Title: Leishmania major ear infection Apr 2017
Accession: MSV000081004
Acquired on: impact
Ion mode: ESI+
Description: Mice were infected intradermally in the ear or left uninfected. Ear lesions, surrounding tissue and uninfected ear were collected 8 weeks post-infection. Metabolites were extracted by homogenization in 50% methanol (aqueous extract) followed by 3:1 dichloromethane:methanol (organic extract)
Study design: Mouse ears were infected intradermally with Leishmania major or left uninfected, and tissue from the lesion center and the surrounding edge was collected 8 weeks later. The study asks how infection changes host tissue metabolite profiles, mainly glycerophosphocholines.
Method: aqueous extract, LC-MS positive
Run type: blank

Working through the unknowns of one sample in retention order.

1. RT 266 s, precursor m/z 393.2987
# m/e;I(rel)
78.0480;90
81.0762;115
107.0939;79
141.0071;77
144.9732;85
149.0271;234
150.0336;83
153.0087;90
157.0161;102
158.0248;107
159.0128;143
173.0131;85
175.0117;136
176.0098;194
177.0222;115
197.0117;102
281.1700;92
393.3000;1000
Ion formula probably C22H42NaO4+. The call may need more than this one scan.

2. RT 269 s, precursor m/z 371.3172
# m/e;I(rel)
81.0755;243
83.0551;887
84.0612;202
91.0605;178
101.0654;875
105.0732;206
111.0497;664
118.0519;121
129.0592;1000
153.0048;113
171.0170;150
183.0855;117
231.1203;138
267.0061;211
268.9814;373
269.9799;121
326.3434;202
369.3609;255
Ion formula probably C22H43O4+. The call may need more than this one scan. Some main peaks are unassigned, so the spectrum may be mixed.

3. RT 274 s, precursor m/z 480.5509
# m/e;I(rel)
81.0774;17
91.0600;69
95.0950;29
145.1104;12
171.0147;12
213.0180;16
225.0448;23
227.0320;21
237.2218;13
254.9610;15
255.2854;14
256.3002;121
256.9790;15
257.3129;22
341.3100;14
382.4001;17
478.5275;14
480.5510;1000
Ion formula probably C33H70N+.

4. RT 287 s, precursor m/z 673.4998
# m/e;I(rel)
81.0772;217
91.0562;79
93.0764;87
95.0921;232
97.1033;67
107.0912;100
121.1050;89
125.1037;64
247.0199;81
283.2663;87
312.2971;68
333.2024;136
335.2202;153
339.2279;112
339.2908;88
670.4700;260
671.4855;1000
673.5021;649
Ion formula probably C39H70NaO7+. The call may need more than this one scan.

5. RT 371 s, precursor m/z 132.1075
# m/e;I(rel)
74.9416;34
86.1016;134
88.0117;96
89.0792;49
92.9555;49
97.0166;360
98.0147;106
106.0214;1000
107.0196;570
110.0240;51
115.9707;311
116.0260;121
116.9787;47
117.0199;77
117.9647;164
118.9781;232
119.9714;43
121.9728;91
Neutral losses: CH2O2 to 86.1016. No formula scored well. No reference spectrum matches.

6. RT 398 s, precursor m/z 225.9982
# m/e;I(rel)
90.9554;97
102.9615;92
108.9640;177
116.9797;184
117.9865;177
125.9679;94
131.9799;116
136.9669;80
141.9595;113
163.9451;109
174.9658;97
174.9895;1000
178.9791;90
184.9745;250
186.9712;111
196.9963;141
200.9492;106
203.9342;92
Formula candidates: C9H8NO2S2+ (score 0.18, explains 39%). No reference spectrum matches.

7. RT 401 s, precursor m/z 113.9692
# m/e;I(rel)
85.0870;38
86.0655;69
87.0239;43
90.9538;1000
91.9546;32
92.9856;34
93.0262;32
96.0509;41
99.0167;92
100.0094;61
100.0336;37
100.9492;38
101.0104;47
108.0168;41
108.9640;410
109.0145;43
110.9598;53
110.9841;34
Reads as inorganic or metal-containing ion. A better scan would help confirm this.
